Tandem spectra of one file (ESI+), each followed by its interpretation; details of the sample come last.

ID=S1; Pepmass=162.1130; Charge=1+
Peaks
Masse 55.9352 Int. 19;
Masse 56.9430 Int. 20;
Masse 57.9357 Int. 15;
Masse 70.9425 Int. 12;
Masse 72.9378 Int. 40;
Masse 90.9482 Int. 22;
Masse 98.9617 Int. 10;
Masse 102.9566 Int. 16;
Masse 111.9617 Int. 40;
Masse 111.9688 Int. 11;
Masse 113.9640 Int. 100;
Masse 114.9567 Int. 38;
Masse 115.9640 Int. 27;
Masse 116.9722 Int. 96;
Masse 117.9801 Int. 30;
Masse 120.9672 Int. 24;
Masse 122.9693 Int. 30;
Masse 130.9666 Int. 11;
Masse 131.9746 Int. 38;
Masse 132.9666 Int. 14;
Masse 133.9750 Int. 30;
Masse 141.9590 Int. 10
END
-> Ion formula probably C7H16NO3+. This scan alone may not settle the call. Much of the strong signal is not assigned to this ion. Eluted at 0.2 min.

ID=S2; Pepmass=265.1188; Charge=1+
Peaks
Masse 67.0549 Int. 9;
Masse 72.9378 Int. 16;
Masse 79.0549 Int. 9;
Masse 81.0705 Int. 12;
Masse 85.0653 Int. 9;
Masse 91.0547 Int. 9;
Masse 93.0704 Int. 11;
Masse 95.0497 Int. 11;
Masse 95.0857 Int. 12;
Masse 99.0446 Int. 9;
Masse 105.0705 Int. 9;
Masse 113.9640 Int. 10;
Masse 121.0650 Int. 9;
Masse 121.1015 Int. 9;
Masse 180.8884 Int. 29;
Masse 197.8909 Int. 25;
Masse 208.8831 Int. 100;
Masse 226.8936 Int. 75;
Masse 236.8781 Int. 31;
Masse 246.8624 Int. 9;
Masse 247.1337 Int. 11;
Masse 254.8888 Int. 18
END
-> Ion formula C13H17N2O4+; adduct and structure open. This scan alone may not settle the call. Much of the strong signal is not assigned to this ion. Eluted at 0.2 min.

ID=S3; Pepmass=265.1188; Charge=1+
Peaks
Masse 67.0549 Int. 23 C5H7+;
Masse 79.0548 Int. 21 C6H7+;
Masse 81.0705 Int. 28 C6H9+;
Masse 84.9602 Int. 23;
Masse 91.0548 Int. 23 C7H7+;
Masse 93.0703 Int. 31 C7H9+;
Masse 95.0496 Int. 34 C6H7O+;
Masse 95.0859 Int. 36 C7H11+;
Masse 98.9758 Int. 100;
Masse 99.0446 Int. 35 C5H7O2+;
Masse 105.0702 Int. 33 C8H9+;
Masse 107.0859 Int. 25 C8H11+;
Masse 109.0652 Int. 29 C7H9O+;
Masse 116.9862 Int. 34;
Masse 119.0855 Int. 27 C9H11+;
Masse 121.1015 Int. 27 C9H13+;
Masse 135.0807 Int. 24 C9H11O+;
Masse 158.9963 Int. 24;
Masse 159.0803 Int. 22 C11H11O+;
Masse 187.1118 Int. 23;
Masse 205.1222 Int. 24;
Masse 247.1339 Int. 39
END
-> Ion formula C13H17N2O4+; adduct and structure open. This scan alone may not settle the call. Eluted at 0.2 min.

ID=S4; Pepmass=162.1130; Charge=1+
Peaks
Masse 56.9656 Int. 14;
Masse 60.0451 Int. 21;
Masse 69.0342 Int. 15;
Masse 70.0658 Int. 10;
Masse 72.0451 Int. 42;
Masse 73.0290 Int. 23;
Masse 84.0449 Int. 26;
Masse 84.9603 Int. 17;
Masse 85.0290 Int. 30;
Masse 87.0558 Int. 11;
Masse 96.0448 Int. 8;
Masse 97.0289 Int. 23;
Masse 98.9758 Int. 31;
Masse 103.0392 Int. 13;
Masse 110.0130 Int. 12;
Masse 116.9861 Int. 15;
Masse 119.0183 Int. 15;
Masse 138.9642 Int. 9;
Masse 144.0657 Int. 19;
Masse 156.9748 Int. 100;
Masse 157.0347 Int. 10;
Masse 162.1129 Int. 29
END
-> Ion formula C7H16NO3+; adduct and structure open. Much of the strong signal is not assigned to this ion. Eluted at 0.2 min.

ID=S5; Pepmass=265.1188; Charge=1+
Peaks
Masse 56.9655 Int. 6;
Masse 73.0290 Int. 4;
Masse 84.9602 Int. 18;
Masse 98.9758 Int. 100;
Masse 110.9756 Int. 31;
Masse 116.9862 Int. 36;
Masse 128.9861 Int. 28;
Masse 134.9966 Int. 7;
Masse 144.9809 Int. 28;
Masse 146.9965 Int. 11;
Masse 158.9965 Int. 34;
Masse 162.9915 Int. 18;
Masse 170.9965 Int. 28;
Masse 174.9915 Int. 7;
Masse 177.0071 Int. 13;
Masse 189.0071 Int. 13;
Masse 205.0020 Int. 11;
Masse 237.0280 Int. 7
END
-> Probably not a sample metabolite as such: calcium adduct ion, CaC7H21N4O4+. Eluted at 0.2 min.

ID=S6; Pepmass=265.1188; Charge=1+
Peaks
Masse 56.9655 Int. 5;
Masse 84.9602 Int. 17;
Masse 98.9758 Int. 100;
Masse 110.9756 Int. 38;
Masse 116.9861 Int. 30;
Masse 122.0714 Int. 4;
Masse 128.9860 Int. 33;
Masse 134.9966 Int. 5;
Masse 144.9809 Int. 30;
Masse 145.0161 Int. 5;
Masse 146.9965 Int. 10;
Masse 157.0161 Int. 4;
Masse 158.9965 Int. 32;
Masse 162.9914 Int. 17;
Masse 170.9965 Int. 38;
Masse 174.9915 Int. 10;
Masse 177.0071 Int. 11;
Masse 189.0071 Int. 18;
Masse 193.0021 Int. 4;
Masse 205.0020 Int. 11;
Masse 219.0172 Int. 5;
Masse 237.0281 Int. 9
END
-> Probably not a sample metabolite as such: calcium adduct ion, CaC7H21N4O4+. Eluted at 0.2 min.

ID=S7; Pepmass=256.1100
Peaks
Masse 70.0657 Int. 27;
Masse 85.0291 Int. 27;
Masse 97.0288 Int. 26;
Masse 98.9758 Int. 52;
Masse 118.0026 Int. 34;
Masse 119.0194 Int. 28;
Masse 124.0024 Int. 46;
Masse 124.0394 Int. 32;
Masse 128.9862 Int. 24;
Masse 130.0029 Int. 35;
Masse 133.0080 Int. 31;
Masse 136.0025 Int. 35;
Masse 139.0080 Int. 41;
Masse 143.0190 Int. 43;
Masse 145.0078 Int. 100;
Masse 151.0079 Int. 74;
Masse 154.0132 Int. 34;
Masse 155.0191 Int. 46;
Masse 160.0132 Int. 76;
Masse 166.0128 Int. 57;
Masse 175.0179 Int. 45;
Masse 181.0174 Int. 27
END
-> Reads as inorganic or metal-containing ion. This scan alone may not settle the call. Eluted at 0.2 min.

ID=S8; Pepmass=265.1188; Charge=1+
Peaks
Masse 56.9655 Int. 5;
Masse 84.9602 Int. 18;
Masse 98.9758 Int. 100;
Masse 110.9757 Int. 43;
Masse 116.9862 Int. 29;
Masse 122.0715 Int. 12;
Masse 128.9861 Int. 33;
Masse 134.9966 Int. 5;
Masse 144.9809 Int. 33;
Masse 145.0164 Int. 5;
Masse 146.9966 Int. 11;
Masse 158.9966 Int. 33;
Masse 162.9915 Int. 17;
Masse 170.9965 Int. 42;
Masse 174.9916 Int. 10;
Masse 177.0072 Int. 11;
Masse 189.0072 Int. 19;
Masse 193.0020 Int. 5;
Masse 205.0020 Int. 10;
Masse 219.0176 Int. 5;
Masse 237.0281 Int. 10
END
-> Probably not a sample metabolite as such: calcium adduct ion, CaC7H21N4O4+. Eluted at 0.3 min.

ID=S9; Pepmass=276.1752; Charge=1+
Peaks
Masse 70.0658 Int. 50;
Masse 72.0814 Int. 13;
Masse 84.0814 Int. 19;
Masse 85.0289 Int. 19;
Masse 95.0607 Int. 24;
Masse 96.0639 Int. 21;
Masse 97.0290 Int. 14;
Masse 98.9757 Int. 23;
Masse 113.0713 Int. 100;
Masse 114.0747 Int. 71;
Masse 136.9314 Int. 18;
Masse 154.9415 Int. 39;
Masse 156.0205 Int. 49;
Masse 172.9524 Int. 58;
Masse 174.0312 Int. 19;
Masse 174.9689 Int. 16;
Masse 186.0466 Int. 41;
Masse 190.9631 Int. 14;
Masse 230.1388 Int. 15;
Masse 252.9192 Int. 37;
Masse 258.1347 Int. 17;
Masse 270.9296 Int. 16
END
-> Reads as inorganic or metal-containing ion. This scan alone may not settle the call. Eluted at 0.3 min.

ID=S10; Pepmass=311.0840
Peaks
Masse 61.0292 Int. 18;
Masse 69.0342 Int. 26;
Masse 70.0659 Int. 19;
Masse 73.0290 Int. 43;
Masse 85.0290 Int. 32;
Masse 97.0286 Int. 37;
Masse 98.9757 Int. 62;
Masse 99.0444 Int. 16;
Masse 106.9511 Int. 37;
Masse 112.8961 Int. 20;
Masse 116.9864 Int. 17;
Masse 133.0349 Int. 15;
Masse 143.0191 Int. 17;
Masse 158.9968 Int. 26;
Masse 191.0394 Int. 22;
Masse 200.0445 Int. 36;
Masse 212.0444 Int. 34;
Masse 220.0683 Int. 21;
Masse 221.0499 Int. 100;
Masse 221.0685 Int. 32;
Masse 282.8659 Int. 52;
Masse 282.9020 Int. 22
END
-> Probably not a sample metabolite as such: calcium adduct ion, CaC10H23O6S+. This scan alone may not settle the call. Eluted at 0.3 min.

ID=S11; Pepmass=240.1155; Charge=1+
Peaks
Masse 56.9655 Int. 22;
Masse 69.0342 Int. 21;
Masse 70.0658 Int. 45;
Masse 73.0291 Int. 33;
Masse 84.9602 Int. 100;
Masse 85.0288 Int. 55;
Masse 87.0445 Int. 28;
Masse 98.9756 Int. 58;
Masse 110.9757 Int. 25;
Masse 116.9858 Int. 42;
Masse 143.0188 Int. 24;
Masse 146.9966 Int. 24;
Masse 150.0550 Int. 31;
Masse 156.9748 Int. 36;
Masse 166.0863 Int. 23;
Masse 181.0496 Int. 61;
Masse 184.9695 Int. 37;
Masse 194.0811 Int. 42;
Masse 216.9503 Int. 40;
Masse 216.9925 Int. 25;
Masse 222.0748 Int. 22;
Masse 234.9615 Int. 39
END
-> Probably not a sample metabolite as such: calcium adduct ion, CaC10H20N2O2+. Eluted at 0.3 min.

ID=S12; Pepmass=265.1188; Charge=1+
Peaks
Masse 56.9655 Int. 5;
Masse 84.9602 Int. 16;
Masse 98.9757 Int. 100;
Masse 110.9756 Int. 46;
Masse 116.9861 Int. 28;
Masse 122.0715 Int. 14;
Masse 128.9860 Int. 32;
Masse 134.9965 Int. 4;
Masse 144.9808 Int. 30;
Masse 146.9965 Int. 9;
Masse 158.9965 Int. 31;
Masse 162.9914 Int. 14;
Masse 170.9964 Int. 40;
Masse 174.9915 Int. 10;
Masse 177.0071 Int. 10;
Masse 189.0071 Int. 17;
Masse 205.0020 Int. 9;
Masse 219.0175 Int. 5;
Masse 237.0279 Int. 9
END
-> Probably not a sample metabolite as such: calcium adduct ion, CaC7H21N4O4+. Eluted at 0.3 min.

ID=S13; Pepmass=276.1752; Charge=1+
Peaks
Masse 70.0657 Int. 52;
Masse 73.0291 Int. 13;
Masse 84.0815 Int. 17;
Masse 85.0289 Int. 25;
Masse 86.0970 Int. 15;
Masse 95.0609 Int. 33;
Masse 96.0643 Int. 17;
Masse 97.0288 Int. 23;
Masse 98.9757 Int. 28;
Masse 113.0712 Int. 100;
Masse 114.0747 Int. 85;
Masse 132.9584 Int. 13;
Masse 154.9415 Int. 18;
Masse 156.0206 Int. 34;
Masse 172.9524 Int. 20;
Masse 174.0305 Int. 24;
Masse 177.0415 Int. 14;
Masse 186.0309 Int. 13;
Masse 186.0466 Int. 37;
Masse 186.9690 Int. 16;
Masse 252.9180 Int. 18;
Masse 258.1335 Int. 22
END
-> Reads as inorganic or metal-containing ion. This scan alone may not settle the call. Eluted at 0.3 min.

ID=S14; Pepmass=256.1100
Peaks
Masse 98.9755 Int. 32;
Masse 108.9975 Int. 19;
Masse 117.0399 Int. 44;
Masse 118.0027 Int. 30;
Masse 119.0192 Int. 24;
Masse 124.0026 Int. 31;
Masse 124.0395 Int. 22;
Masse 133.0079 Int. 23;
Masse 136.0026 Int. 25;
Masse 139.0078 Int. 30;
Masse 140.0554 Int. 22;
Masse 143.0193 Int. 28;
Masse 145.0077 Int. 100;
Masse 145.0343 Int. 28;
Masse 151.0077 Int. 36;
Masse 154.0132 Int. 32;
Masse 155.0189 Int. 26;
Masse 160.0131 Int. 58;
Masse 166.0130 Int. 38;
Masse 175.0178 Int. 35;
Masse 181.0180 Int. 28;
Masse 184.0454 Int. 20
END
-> Reads as inorganic or metal-containing ion. This scan alone may not settle the call. Eluted at 0.3 min.

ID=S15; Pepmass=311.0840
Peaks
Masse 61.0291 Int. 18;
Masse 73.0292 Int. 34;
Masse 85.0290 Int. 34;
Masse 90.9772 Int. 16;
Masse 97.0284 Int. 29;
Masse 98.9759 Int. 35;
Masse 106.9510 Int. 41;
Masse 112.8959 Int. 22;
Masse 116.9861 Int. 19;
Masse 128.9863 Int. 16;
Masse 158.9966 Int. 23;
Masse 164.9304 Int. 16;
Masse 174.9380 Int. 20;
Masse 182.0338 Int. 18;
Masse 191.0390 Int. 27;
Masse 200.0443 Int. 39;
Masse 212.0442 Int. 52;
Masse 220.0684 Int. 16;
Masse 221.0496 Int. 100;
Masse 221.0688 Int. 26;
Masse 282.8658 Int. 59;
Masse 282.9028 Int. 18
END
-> Probably not a sample metabolite as such: calcium adduct ion, CaC10H23O6S+. This scan alone may not settle the call. Eluted at 0.3 min.

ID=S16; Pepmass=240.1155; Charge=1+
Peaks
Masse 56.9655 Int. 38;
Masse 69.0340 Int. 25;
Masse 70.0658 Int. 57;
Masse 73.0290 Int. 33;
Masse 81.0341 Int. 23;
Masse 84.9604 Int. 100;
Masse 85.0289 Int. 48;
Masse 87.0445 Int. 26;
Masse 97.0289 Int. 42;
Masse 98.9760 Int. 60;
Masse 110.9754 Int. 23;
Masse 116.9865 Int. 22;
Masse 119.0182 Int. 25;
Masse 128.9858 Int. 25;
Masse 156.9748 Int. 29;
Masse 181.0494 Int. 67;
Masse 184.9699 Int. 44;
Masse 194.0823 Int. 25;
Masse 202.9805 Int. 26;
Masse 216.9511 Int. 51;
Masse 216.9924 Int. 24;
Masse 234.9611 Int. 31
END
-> Probably not a sample metabolite as such: calcium adduct ion, CaC10H20N2O2+. Eluted at 0.3 min.

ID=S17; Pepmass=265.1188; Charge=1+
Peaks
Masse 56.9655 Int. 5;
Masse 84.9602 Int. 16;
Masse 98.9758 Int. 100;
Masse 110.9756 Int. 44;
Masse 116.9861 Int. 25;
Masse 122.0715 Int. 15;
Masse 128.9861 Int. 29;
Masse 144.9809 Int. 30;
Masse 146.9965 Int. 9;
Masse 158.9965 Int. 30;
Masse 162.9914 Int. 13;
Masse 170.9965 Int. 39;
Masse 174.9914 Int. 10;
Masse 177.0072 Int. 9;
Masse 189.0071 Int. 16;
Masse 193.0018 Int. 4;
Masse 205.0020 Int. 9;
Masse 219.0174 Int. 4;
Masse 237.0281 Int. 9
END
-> Probably not a sample metabolite as such: calcium adduct ion, CaC7H21N4O4+. Eluted at 0.3 min.

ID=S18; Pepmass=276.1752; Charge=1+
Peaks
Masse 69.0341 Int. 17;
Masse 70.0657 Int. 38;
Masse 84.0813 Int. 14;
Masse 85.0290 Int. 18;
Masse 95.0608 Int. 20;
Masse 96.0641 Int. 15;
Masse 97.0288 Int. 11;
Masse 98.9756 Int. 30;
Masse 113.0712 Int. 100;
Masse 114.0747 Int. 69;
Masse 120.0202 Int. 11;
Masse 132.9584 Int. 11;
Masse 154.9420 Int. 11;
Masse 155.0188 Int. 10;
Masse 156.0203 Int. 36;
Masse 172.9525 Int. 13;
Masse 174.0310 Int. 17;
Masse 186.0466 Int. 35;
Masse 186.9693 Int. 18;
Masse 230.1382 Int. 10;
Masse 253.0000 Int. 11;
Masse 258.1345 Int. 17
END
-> Reads as inorganic or metal-containing ion. This scan alone may not settle the call. Eluted at 0.3 min.

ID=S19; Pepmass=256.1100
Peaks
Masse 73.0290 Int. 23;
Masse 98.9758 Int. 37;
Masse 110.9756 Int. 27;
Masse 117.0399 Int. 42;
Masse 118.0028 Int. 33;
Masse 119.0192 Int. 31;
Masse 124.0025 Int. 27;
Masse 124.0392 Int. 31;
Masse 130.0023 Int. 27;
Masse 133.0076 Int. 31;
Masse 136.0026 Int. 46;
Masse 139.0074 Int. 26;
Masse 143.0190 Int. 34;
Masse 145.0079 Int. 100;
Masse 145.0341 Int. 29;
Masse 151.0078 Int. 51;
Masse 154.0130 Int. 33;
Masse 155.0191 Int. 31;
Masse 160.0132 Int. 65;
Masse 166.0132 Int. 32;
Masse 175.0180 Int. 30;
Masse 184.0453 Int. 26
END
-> Reads as inorganic or metal-containing ion. This scan alone may not settle the call. Eluted at 0.3 min.

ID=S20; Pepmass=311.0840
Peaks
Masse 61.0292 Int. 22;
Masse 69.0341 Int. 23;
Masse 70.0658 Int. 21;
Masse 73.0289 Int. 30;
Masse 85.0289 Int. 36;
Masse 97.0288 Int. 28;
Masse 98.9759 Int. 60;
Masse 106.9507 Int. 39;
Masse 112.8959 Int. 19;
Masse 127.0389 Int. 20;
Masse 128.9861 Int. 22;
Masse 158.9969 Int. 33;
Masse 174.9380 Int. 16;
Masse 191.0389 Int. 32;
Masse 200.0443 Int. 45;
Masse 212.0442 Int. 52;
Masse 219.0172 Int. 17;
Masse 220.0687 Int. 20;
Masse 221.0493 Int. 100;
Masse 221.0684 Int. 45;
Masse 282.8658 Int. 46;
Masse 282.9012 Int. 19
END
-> Probably not a sample metabolite as such: calcium adduct ion, CaC10H23O6S+. This scan alone may not settle the call. Eluted at 0.3 min.

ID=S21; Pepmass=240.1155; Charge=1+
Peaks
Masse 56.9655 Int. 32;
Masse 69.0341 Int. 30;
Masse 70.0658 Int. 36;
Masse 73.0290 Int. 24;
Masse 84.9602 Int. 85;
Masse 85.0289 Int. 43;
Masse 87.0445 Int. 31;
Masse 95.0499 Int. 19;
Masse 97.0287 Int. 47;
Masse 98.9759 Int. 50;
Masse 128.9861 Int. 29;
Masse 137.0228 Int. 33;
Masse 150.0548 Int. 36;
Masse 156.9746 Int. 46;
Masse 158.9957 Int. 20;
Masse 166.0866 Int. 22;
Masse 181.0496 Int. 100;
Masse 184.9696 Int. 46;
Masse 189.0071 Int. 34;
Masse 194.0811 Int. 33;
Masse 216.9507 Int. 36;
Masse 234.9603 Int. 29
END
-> Probably not a sample metabolite as such: calcium adduct ion, CaC10H20N2O2+. Eluted at 0.3 min.

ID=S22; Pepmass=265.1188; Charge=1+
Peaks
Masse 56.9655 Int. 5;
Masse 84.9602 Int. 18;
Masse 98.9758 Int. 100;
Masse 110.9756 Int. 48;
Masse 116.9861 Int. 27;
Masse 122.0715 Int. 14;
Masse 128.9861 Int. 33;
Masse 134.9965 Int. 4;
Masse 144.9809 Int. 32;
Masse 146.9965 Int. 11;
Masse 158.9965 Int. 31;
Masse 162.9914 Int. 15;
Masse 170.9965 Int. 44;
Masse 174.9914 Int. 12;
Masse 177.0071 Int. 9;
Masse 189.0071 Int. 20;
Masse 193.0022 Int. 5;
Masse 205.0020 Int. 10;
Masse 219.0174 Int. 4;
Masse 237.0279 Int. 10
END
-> Probably not a sample metabolite as such: calcium adduct ion, CaC7H21N4O4+. Eluted at 0.3 min.

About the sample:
Source given for the study: chemicals
Acquired on: Q Exactive Plus
Dose: 0.00001 uM
Time: 10080 min
Material: cyclobenzaprine
Setting: Metal surface
Dataset: Swabbing Project Massive Documents data
Tags: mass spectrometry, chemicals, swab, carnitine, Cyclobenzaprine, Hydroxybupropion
